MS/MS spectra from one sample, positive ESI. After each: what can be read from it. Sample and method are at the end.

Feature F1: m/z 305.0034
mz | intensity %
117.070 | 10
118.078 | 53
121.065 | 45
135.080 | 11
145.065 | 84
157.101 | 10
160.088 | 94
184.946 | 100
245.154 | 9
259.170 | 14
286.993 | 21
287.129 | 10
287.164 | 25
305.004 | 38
Precursor loses H2O to 286.993. Formula: undetermined. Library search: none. It comes off at 504 s.

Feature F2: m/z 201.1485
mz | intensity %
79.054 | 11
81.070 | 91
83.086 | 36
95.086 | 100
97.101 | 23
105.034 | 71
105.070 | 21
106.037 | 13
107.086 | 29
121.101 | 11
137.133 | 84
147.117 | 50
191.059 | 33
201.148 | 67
Likely formula C11H20O3 ([M+H]+, ion C11H21O3+). Confidence 0.86. It comes off at 504 s.
Ranked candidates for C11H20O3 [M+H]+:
9-acetyl pelargonic acid, CC(=O)CCCCCCCCC(=O)O: 14%
something else: 86%
Annotated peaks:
m/z 79.054 C6H7+
m/z 81.070 C6H9+
m/z 83.086 C6H11+
m/z 95.086 C7H11+
m/z 97.101 C7H13+
m/z 105.070 C8H9+ (C3H12O3 lost)
m/z 107.086 C8H11+ (C3H10O3 lost)
m/z 121.101 C9H13+ (C2H8O3 lost)
m/z 137.133 C10H17+ (CH2O2 + H2O lost)
m/z 147.117 C11H15+ (3 H2O lost)
m/z 201.148 precursor

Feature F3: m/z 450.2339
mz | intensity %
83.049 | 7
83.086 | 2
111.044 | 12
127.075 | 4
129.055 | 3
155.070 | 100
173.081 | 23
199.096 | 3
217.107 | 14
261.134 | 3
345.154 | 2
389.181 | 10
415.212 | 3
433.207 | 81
Tentatively 1,4,7,14,17,20-hexaoxacyclohexacosane-8,13,21,26-tetrone, O=C1CCCCC(=O)OCCOCCOC(=O)CCCCC(=O)OCCOCCO1 or a related isomer (C20H32O10, [M+NH4]+). Class: Carboxylic acids and derivatives. Confidence 0.53. It comes off at 507 s.
Ranked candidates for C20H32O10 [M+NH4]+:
1,4,7,14,17,20-hexaoxacyclohexacosane-8,13,21,26-tetrone, O=C1CCCCC(=O)OCCOCCOC(=O)CCCCC(=O)OCCOCCO1: 42%
something else: 58%
Annotated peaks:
m/z 83.049 C5H7O+
m/z 111.044 C6H7O2+
m/z 155.070 C8H11O3+
m/z 173.081 C8H13O4+
m/z 217.107 C10H17O5+
m/z 389.181 C18H29O9+ (C2H7NO lost)
m/z 433.207 C20H33O10+ (NH3 lost)

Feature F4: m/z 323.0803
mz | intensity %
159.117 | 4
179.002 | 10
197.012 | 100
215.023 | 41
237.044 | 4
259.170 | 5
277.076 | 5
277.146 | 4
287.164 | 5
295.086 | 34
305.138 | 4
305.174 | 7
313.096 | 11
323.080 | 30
Reads as metal adduct ion. This scan alone may not settle the call. Confidence 0.69. It comes off at 516 s.

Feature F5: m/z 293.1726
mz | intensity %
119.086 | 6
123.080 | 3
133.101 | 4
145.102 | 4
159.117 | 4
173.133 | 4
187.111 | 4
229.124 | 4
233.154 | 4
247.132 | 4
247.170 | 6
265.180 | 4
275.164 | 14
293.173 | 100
Ion formula probably C15H26NaO4+. The call may need more than this one scan. Confidence 0.66. It comes off at 516 s.
Annotated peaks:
m/z 119.086 C9H11+
m/z 123.080 C8H11O+
m/z 133.101 C10H13+
m/z 145.102 C11H13+
m/z 159.117 C12H15+
m/z 173.133 C13H17+
m/z 187.111 C13H15O+
m/z 233.154 C15H21O2+ (H5NaO2 lost)
m/z 293.173 precursor

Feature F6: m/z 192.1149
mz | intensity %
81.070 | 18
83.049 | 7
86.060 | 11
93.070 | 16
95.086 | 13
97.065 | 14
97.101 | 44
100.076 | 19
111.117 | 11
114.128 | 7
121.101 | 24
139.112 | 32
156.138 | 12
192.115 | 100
Likely formula C9H18ClNO ([M+H]+, ion C9H19ClNO+). Confidence 0.78. It comes off at 518 s.
Ranked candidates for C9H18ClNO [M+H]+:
9-chlorononanamide, NC(=O)CCCCCCCCCl: 44%
something else: 56%
Annotated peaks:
m/z 81.070 C6H9+
m/z 83.049 C5H7O+
m/z 86.060 C4H8NO+
m/z 93.070 C7H9+ (C2H10ClNO lost)
m/z 95.086 C7H11+ (C2H8ClNO lost)
m/z 97.065 C6H9O+ (C3H10ClN lost)
m/z 97.101 C7H13+ (C2H6ClNO lost)
m/z 100.076 C5H10NO+ (C4H9Cl lost)
m/z 111.117 C8H15+ (CH4ClNO lost)
m/z 114.128 C7H16N+ (C2H3ClO lost)
m/z 156.138 C9H18NO+ (HCl lost)
m/z 192.115 precursor

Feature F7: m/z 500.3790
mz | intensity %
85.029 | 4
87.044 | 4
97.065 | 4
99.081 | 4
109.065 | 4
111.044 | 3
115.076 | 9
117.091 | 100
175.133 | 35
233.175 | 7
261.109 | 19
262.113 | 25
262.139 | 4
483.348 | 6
[M+NH4]+ of C24H50O9, probably PPG (8), CC(O)COC(C)COC(C)COC(C)COC(C)COC(C)COC(C)COC(C)CO. Confidence 0.73. It comes off at 519 s.
Ranked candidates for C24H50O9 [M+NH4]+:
PPG (8), CC(O)COC(C)COC(C)COC(C)COC(C)COC(C)COC(C)COC(C)CO: 73%
OCCCOCCCOCCCOCCCOCCCOCCCOCCCOCCCO: 5%
CC(O)COC(C)COC(C)COC(C)COCC(C)OCC(C)OCC(C)OCC(C)O: 4%
something else: 18%
Annotated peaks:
m/z 87.044 C4H7O2+
m/z 99.081 C6H11O+
m/z 115.076 C6H11O2+
m/z 117.091 C6H13O2+
m/z 175.133 C9H19O3+
m/z 233.175 C12H25O4+

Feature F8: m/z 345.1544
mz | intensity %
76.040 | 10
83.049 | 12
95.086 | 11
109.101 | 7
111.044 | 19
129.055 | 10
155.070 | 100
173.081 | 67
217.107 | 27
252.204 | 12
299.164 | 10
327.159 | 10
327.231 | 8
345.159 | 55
The ion at 173.081 would be the monomer if this is a proton-bound dimer. Formula candidates: C16H25O8+ (score 0.66, explains 72%). If right, neutral C16H24O8, [M+H]+. Assuming C16H25O8+: main product ions: 217.107 C10H17O5+, 173.081 C8H13O4+, 155.070 C8H11O3+, 129.055 C6H9O3+, 111.044 C6H7O2+, 109.101 C8H13+, 95.086 C7H11+, 83.049 C5H7O+. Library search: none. It comes off at 520 s.

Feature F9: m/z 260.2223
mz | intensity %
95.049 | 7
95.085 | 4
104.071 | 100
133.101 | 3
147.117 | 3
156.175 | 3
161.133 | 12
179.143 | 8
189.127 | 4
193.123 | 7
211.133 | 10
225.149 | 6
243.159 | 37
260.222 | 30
Ion formula probably C14H30NO3+. Confidence 0.64. It comes off at 524 s.
Annotated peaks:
m/z 95.049 C6H7O+
m/z 104.071 C4H10NO2+
m/z 161.133 C12H17+ (C2H13NO3 lost)
m/z 179.143 C12H19O+ (C2H11NO2 lost)
m/z 260.222 precursor

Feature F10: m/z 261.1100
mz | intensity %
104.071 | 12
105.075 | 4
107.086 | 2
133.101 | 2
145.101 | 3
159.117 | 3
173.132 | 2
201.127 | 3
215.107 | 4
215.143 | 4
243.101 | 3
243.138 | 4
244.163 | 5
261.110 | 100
Likely formula C13H18O4 ([M+Na]+, ion C13H18NaO4+). Confidence 0.86. It comes off at 531 s.
Annotated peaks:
m/z 107.086 C8H11+
m/z 133.101 C10H13+
m/z 145.101 C11H13+
m/z 159.117 C12H15+
m/z 261.110 precursor

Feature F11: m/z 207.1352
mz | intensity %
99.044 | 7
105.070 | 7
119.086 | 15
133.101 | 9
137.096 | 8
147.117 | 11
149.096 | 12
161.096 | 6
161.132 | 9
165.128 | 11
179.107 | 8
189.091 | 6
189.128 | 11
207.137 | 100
Small ions: 165.128 C11H17O+, 149.096 C10H13O+, 137.096 C9H13O+, 133.101 C10H13+, 99.044 C5H7O2+. Formula: undetermined. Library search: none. It comes off at 536 s.

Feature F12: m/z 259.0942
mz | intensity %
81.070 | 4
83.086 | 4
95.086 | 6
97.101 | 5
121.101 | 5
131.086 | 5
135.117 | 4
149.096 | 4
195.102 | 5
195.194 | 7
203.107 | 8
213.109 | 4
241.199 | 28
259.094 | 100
Likely formula C13H16O4 ([M+Na]+, ion C13H16NaO4+). Confidence 0.76. It comes off at 539 s.
Annotated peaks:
m/z 81.070 C6H9+
m/z 83.086 C6H11+
m/z 95.086 C7H11+
m/z 97.101 C7H13+
m/z 121.101 C9H13+
m/z 131.086 C10H11+
m/z 135.117 C10H15+
m/z 149.096 C10H13O+
m/z 195.102 C11H15O3+ (C2HNaO lost)
m/z 259.094 precursor

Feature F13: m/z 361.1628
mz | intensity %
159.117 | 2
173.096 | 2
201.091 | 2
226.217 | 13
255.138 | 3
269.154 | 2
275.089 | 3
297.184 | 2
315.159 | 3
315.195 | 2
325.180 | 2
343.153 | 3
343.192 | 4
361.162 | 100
Precursor loses H2O to 343.153. Small ions: 159.117 C12H15+. Formula: undetermined. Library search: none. It comes off at 539 s.

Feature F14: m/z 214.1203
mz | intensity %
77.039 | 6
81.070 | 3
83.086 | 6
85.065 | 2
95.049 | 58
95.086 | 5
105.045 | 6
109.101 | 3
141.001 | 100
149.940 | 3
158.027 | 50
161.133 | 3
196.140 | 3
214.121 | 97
Ion formula C12H17NNaO+; adduct and structure open. Another ion of the same compound would help confirm this. It comes off at 540 s.

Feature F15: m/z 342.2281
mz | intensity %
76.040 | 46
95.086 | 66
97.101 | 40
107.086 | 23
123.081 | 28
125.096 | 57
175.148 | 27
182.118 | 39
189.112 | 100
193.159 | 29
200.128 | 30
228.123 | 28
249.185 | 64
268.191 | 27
Tentatively the lipid FA 16:2;O2 amide of glycine (C18H31NO5, [M+H]+). Confidence 0.55. It comes off at 547 s.
Annotated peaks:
m/z 76.040 C2H6NO2+
m/z 95.086 C7H11+
m/z 97.101 C7H13+
m/z 107.086 C8H11+
m/z 123.081 C8H11O+
m/z 125.096 C8H13O+
m/z 175.148 C13H19+
m/z 182.118 C10H16NO2+
m/z 189.112 C9H17O4+
m/z 193.159 C13H21O+
m/z 200.128 C10H18NO3+
m/z 228.123 C11H18NO4+
m/z 249.185 C16H25O2+ (C2H7NO3 lost)
m/z 268.191 C15H26NO3+ (C3H6O2 lost)

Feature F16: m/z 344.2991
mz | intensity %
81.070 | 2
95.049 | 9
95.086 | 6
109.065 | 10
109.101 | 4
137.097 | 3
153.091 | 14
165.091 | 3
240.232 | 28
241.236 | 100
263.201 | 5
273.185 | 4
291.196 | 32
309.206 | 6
Small ions: 109.065 C7H9O+, 95.086 C7H11+, 95.049 C6H7O+. Formula: undetermined. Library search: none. It comes off at 567 s.

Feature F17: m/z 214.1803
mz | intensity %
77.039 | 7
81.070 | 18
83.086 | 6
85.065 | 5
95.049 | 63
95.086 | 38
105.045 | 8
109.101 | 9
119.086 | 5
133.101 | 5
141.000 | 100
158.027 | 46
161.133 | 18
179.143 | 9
Ion formula C12H24NO2+; adduct and structure open. Much of the strong signal is not assigned to this ion. It comes off at 568 s.

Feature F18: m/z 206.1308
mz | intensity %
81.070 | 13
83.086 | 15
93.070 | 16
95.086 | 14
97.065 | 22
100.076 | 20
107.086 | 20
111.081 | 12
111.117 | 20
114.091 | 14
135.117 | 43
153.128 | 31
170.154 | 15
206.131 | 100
Ion formula probably C10H21ClNO+. Confidence 0.80. It comes off at 571 s.
Annotated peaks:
m/z 81.070 C6H9+
m/z 83.086 C6H11+
m/z 93.070 C7H9+
m/z 95.086 C7H11+
m/z 97.065 C6H9O+
m/z 100.076 C5H10NO+
m/z 107.086 C8H11+ (C2H10ClNO lost)
m/z 111.081 C7H11O+ (C3H10ClN lost)
m/z 111.117 C8H15+ (C2H6ClNO lost)
m/z 114.091 C6H12NO+ (C4H9Cl lost)
m/z 170.154 C10H20NO+ (HCl lost)
m/z 206.131 precursor

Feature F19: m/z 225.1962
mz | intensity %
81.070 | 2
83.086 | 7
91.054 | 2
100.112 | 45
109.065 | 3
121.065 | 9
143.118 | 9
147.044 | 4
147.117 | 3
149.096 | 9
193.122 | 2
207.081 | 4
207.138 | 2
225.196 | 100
Tentatively Dicyclohexylurea, O=C(NC1CCCCC1)NC1CCCCC1 (C13H24N2O, [M+H]+). Confidence 0.69. It comes off at 573 s.
Ranked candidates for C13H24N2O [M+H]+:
Dicyclohexylurea, O=C(NC1CCCCC1)NC1CCCCC1: 69%
something else: 31%
Annotated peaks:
m/z 81.070 C6H9+
m/z 83.086 C6H11+
m/z 91.054 C7H7+
m/z 100.112 C6H14N+
m/z 109.065 C7H9O+
m/z 121.065 C8H9O+
m/z 143.118 C7H15N2O+ (C6H10 lost)
m/z 147.117 C11H15+ (C2H10N2O lost)
m/z 225.196 precursor

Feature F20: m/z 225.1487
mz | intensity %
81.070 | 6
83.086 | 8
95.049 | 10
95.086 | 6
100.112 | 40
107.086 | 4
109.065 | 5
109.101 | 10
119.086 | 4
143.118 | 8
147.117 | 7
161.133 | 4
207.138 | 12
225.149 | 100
Likely formula C13H20O3 ([M+H]+, ion C13H21O3+). Confidence 0.77. It comes off at 579 s.
Annotated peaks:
m/z 81.070 C6H9+
m/z 83.086 C6H11+
m/z 95.049 C6H7O+
m/z 95.086 C7H11+
m/z 107.086 C8H11+
m/z 109.065 C7H9O+
m/z 109.101 C8H13+
m/z 119.086 C9H11+
m/z 147.117 C11H15+ (C2H6O3 lost)
m/z 161.133 C12H17+ (CH2O2 + H2O lost)
m/z 207.138 C13H19O2+ (H2O lost)
m/z 225.149 precursor

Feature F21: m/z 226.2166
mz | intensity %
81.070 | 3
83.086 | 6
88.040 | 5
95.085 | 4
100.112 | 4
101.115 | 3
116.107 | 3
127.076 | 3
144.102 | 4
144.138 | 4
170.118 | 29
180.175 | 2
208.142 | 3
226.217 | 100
Ion formula probably C14H28NO+. Another ion of the same compound would help confirm this. It comes off at 580 s.

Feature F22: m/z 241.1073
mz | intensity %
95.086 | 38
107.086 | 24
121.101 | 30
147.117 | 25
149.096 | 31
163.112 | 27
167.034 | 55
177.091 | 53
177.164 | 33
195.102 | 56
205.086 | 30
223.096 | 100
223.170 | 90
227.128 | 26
Likely formula C12H16O5 ([M+H]+, ion C12H17O5+). Confidence 0.87. It comes off at 583 s.
Annotated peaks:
m/z 95.086 C7H11+
m/z 107.086 C8H11+
m/z 121.101 C9H13+
m/z 149.096 C10H13O+ (C2H4O4 lost)
m/z 163.112 C11H15O+ (CH2O4 lost)
m/z 167.034 C8H7O4+ (C4H10O lost)
m/z 177.091 C11H13O2+ (CH2O2 + H2O lost)
m/z 195.102 C11H15O3+ (CH2O2 lost)
m/z 205.086 C12H13O3+ (2 H2O lost)
m/z 223.096 C12H15O4+ (H2O lost)

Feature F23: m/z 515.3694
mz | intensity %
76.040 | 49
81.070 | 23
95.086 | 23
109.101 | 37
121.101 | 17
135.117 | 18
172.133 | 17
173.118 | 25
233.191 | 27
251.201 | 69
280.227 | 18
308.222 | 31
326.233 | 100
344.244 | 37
Likely formula C27H47NO7 ([M+NH4]+, ion C27H51N2O7+). Class: Carboxylic acids and derivatives. Confidence 0.86. It comes off at 586 s.
Annotated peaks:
m/z 76.040 C2H6NO2+
m/z 81.070 C6H9+
m/z 95.086 C7H11+
m/z 109.101 C8H13+
m/z 121.101 C9H13+
m/z 135.117 C10H15+
m/z 172.133 C9H18NO2+
m/z 173.118 C9H17O3+
m/z 233.191 C16H25O+
m/z 251.201 C16H27O2+
m/z 280.227 C17H30NO2+
m/z 308.222 C18H30NO3+
m/z 326.233 C18H32NO4+
m/z 344.244 C18H34NO5+

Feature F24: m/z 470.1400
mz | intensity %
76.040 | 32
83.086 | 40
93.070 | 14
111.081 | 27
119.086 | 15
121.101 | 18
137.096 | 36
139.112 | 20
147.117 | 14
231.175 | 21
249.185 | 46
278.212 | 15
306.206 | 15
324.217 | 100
Small ions: 147.117 C11H15+, 139.112 C9H15O+, 137.096 C9H13O+, 121.101 C9H13+, 119.086 C9H11+, 111.081 C7H11O+, 93.070 C7H9+, 83.086 C6H11+, 76.040 C2H6NO2+. Formula: undetermined. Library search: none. It comes off at 587 s.

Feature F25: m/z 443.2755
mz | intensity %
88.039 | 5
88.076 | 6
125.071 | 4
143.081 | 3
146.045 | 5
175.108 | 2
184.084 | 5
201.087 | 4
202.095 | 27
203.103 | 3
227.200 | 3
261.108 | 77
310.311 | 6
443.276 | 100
Formula candidates: C22H39N2O7+ (score 0.63, explains 89%). If right, neutral C22H38N2O7, [M+H]+. Assuming C22H39N2O7+: fragment formulas: 261.108 C10H17N2O6+, 227.200 C14H27O2+, 203.103 C8H15N2O4+, 201.087 C8H13N2O4+, 146.045 C5H8NO4+, 143.081 C6H11N2O2+, 125.071 C6H9N2O+, 88.076 C4H10NO+, 88.039 C3H6NO2+. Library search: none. It comes off at 587 s.

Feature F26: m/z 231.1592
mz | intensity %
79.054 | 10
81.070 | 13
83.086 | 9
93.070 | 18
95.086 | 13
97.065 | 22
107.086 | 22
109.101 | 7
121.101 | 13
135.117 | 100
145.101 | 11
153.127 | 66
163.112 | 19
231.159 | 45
Tentatively 11-methoxy-11-oxoundecanoic acid, COC(=O)CCCCCCCCCC(=O)O or a related isomer (C12H22O4, [M+H]+). Confidence 0.51. It comes off at 589 s.
Ranked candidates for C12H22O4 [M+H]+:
11-methoxy-11-oxoundecanoic acid, COC(=O)CCCCCCCCCC(=O)O: 14%
Dodecanedioic acid, O=C(O)CCCCCCCCCCC(=O)O: 13%
something else: 73%
Annotated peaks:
m/z 79.054 C6H7+
m/z 81.070 C6H9+
m/z 83.086 C6H11+
m/z 93.070 C7H9+
m/z 95.086 C7H11+
m/z 97.065 C6H9O+
m/z 107.086 C8H11+
m/z 109.101 C8H13+
m/z 121.101 C9H13+
m/z 135.117 C10H15+ (C2H8O4 lost)
m/z 145.101 C11H13+ (CH10O4 lost)
m/z 153.127 C10H17O+ (C2H6O3 lost)
m/z 163.112 C11H15O+ (CH8O3 lost)
m/z 231.159 precursor

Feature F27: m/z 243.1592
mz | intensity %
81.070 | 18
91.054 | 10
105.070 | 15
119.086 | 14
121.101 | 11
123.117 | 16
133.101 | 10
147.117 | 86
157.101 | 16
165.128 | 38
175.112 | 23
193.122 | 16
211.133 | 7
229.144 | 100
Tentatively the lipid FA 12:2;O2 methyl ester (C13H22O4, [M+H]+). Confidence 0.55. It comes off at 589 s.
Annotated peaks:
m/z 81.070 C6H9+
m/z 91.054 C7H7+
m/z 105.070 C8H9+
m/z 119.086 C9H11+
m/z 121.101 C9H13+
m/z 123.117 C9H15+
m/z 133.101 C10H13+
m/z 147.117 C11H15+ (C2H8O4 lost)
m/z 157.101 C12H13+ (CH10O4 lost)
m/z 165.128 C11H17O+ (C2H6O3 lost)
m/z 175.112 C12H15O+ (CH8O3 lost)
m/z 193.122 C12H17O2+ (CH6O2 lost)
m/z 211.133 C12H19O3+ (CH4O lost)
m/z 229.144 C12H21O4+ (CH2 lost)

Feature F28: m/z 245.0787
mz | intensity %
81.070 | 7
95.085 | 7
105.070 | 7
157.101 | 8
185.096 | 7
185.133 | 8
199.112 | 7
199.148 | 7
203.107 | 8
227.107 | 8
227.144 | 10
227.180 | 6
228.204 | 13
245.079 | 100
Ion formula probably C12H14NaO4+. It comes off at 594 s.

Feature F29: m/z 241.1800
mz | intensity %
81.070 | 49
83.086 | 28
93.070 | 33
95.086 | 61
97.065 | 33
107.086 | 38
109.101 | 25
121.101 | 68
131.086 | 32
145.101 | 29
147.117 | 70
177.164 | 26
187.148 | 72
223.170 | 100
Tentatively the lipid FA 14:2;O (C14H24O3, [M+H]+). Confidence 0.51. It comes off at 595 s.
Annotated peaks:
m/z 81.070 C6H9+
m/z 83.086 C6H11+
m/z 93.070 C7H9+
m/z 95.086 C7H11+
m/z 97.065 C6H9O+
m/z 107.086 C8H11+
m/z 109.101 C8H13+
m/z 121.101 C9H13+
m/z 131.086 C10H11+
m/z 145.101 C11H13+ (C3H12O3 lost)
m/z 147.117 C11H15+ (C3H10O3 lost)
m/z 177.164 C13H21+ (CH2O2 + H2O lost)
m/z 187.148 C14H19+ (3 H2O lost)
m/z 223.170 C14H23O2+ (H2O lost)

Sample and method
Acquired on: Q Exactive
Sample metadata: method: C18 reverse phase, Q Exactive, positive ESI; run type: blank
Study: Lab ETNP 2017 and 2018
Repository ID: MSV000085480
